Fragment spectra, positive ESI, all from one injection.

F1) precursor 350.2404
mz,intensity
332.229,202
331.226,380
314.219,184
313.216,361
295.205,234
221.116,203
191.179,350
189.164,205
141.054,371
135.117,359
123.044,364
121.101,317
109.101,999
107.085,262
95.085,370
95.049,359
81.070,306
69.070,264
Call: Tentative composition C21H33O4+. What was isolated is the M+1 isotope of that ion. Confidence 0.84. Observed at 5.3 min.

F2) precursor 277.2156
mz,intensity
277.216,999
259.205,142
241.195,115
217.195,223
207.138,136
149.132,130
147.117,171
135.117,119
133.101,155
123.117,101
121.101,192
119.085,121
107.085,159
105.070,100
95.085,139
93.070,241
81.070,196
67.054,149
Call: Neutral losses: H2O to 259.205, 2 H2O to 241.195, C2H4O2 to 217.195. Fragments with one fitting formula: 149.132 C11H17+, 147.117 C11H15+, 135.117 C10H15+, 133.101 C10H13+, 123.117 C9H15+, 119.085 C9H11+, 107.085 C8H11+, 105.070 C8H9+, 95.085 C7H11+, 93.070 C7H9+, 81.070 C6H9+, 67.054 C5H7+. Observed at 5.4 min.

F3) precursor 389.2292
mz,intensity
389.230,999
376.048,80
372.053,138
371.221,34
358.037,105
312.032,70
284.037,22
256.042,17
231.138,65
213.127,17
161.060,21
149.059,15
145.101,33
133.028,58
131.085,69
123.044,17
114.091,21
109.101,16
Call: Composition C21H34NaO5+; not identified further. A better scan would help confirm this. Observed at 5.0 min.

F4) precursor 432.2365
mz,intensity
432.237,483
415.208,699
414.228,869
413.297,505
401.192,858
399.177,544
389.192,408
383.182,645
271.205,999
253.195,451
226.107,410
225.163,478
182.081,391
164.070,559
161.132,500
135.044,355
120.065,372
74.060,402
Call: Ion C24H34NO6+, likely [M+H]+ of C24H33NO6; structure open. A better scan would help confirm this. Confidence 0.83. Observed at 5.1 min.
Peak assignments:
- m/z 432.237 C24H34NO6+ (precursor)
- m/z 414.228 C24H32NO5+ loss of H2O
- m/z 271.205 C19H27O+
- m/z 253.195 C19H25+
- m/z 226.107 C11H16NO4+
- m/z 225.163 C17H21+
- m/z 182.081 C9H12NO3+
- m/z 164.070 C9H10NO2+
- m/z 161.132 C12H17+
- m/z 135.044 C8H7O2+
- m/z 120.065 C4H10NO3+
- m/z 74.060 C3H8NO+

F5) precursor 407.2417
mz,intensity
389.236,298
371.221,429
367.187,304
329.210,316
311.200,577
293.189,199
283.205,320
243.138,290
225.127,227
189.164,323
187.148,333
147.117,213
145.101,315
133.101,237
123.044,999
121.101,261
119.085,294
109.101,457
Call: Neutral losses: 2 H2O to 371.221. Fragments with one fitting formula: 147.117 C11H15+, 145.101 C11H13+, 133.101 C10H13+, 123.044 C7H7O2+, 119.085 C9H11+, 109.101 C8H13+. Formula candidates: C23H35O6+, score 0.47. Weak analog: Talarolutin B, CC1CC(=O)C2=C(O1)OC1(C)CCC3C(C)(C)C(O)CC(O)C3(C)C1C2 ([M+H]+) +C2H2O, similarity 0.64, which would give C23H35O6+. Observed at 5.0 min.

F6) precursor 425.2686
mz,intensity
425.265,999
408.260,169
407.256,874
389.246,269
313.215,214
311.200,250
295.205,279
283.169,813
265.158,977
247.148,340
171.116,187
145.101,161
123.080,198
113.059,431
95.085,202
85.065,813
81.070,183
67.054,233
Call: Fragments with one fitting formula: 171.116 C13H15+, 145.101 C11H13+, 123.080 C8H11O+, 113.059 C6H9O2+, 95.085 C7H11+, 85.065 C5H9O+, 81.070 C6H9+, 67.054 C5H7+. Observed at 5.2 min.

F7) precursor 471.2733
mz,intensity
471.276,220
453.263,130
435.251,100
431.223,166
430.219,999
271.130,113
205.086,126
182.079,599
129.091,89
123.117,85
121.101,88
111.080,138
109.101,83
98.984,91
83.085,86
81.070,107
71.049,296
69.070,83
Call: Composition C28H39O6+; not identified further. A better scan would help confirm this. Confidence 0.95. Observed at 5.0 min.
Peak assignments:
- m/z 471.276 C28H39O6+ (precursor)
- m/z 453.263 C28H37O5+ loss of H2O
- m/z 205.086 C12H13O3+
- m/z 129.091 C7H13O2+
- m/z 123.117 C9H15+
- m/z 111.080 C7H11O+
- m/z 109.101 C8H13+
- m/z 83.085 C6H11+
- m/z 81.070 C6H9+
- m/z 71.049 C4H7O+
- m/z 69.070 C5H9+

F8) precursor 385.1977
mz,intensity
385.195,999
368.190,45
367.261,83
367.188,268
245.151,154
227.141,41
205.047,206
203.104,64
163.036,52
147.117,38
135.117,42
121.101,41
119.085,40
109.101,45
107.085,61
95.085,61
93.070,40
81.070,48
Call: Neutral losses: H2O to 367.188. Fragments with one fitting formula: 147.117 C11H15+, 135.117 C10H15+, 119.085 C9H11+, 109.101 C8H13+, 107.085 C8H11+, 95.085 C7H11+, 93.070 C7H9+, 81.070 C6H9+. Formula candidates: C21H30NaO5+, score 0.13. Observed at 5.0 min.

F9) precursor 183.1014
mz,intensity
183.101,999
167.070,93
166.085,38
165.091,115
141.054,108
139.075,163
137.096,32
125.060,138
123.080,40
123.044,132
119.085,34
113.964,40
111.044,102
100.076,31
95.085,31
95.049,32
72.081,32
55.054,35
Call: Ion C10H15O3+, likely [M+H]+ of C10H14O3; structure open. Confidence 0.87. Observed at 5.0 min.
Peak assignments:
- m/z 183.101 C10H15O3+ (precursor)
- m/z 167.070 C9H11O3+ loss of CH4
- m/z 165.091 C10H13O2+ loss of H2O
- m/z 141.054 C7H9O3+ loss of C3H6
- m/z 139.075 C8H11O2+ loss of C2H4O
- m/z 137.096 C9H13O+ loss of CH2O2
- m/z 125.060 C7H9O2+ loss of C3H6O
- m/z 123.080 C8H11O+ loss of C2H4O2
- m/z 123.044 C7H7O2+ loss of C3H8O
- m/z 119.085 C9H11+ loss of CH2O2 + H2O
- m/z 111.044 C6H7O2+ loss of C4H8O
- m/z 95.085 C7H11+ loss of C3H4O3
- m/z 95.049 C6H7O+ loss of C4H8O2
- m/z 55.054 C4H7+

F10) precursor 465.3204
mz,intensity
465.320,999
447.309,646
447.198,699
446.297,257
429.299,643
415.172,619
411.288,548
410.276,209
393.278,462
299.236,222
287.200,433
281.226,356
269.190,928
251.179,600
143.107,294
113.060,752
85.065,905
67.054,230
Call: Ion C27H45O6+, likely [M+H]+ of C27H44O6; structure open. Confidence 0.82. Observed at 4.9 min.
Peak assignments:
- m/z 465.320 C27H45O6+ (precursor)
- m/z 447.309 C27H43O5+ loss of H2O
- m/z 429.299 C27H41O4+ loss of 2 H2O
- m/z 411.288 C27H39O3+ loss of 3 H2O
- m/z 393.278 C27H37O2+ loss of H8O4
- m/z 299.236 C21H31O+
- m/z 287.200 C19H27O2+
- m/z 251.179 C19H23+
- m/z 143.107 C8H15O2+
- m/z 113.060 C6H9O2+
- m/z 85.065 C5H9O+
- m/z 67.054 C5H7+

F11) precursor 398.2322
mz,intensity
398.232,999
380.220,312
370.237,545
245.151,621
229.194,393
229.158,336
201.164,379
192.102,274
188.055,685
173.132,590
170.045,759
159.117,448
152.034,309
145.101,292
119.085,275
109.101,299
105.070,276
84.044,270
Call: Ion C24H32NO4+, likely [M+H]+ of C24H31NO4; structure open. Confidence 0.75. Observed at 5.0 min.
Peak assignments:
- m/z 398.232 C24H32NO4+ (precursor)
- m/z 370.237 C23H32NO3+ loss of CO
- m/z 229.194 C17H25+
- m/z 229.158 C16H21O+
- m/z 201.164 C15H21+
- m/z 192.102 C11H14NO2+
- m/z 173.132 C13H17+
- m/z 170.045 C7H8NO4+
- m/z 159.117 C12H15+
- m/z 152.034 C7H6NO3+
- m/z 145.101 C11H13+
- m/z 119.085 C9H11+
- m/z 109.101 C8H13+
- m/z 105.070 C8H9+
- m/z 84.044 C4H6NO+

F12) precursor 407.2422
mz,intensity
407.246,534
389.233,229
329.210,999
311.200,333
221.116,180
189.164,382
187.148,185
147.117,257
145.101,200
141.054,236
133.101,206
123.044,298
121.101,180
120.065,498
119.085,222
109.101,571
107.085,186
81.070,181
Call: Fragments with one fitting formula: 147.117 C11H15+, 145.101 C11H13+, 141.054 C7H9O3+, 133.101 C10H13+, 123.044 C7H7O2+, 120.065 C4H10NO3+, 119.085 C9H11+, 109.101 C8H13+, 107.085 C8H11+, 81.070 C6H9+. Observed at 5.1 min.

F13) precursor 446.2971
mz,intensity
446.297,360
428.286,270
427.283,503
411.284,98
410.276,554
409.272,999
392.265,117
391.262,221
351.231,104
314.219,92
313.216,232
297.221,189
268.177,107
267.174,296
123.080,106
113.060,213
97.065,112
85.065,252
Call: Ion C27H41O5+, likely [M+H]+ of C27H40O5; structure open. What was isolated is the M+1 isotope of that ion. Confidence 0.78. Observed at 5.2 min.

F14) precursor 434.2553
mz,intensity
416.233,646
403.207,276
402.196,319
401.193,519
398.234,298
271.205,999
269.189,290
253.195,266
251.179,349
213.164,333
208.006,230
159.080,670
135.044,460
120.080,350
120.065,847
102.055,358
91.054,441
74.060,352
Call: Neutral losses: 2 H2O to 398.234. Fragments with one fitting formula: 120.080 C8H10N+, 120.065 C4H10NO3+, 102.055 C4H8NO2+, 91.054 C7H7+, 74.060 C3H8NO+. Often a marker: 120.080 (phenylalanine immonium), 91.054 (benzyl or tropylium); isomers are possible. Observed at 5.4 min.

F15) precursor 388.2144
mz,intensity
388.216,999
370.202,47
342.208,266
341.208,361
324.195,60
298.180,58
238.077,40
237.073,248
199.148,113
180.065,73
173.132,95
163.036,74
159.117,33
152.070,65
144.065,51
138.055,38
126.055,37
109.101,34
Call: Neutral losses: CH2O2 to 342.208. Fragments with one fitting formula: 173.132 C13H17+, 159.117 C12H15+, 152.070 C8H10NO2+, 144.065 C6H10NO3+, 138.055 C7H8NO2+, 126.055 C6H8NO2+, 109.101 C8H13+. Observed at 5.5 min.

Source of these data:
Species: Alternaria
MS platform: Q Exactive
Sample: time: 3 weeks; extract: ethyl acetate; material: fungal culture extract; method: C18 reverse phase, positive ESI, Q Exactive
Study: Chemical and Genetic Fungal Diversity
Repository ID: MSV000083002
